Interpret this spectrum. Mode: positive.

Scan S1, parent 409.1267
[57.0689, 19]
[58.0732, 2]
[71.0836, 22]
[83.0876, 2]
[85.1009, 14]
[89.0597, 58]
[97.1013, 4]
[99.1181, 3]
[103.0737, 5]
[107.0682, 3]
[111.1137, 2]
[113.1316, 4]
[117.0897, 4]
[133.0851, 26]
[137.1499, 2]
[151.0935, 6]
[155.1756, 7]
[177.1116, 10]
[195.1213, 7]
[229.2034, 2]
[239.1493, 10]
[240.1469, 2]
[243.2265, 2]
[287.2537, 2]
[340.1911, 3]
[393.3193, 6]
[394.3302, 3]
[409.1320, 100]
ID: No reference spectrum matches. Formula: undetermined. Low-mass fragments fit 113.1316 C8H17+, 97.1013 C7H13+, 89.0597 C4H9O2+, 85.1009 C6H13+, 71.0836 C5H11+, 57.0689 C4H9+. It comes off at 2.5 min.

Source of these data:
Organism: Antarctic bacteria
MS platform: Agilent QTOF
Study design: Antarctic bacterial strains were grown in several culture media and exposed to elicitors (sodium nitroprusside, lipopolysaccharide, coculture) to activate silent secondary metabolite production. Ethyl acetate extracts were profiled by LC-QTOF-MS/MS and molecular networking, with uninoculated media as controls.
Treatment: sodium nitroprusside (SNP)
Data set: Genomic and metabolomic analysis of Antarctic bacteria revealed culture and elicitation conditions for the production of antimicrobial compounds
Tags: Metabolome, Antarctic, Bacteria
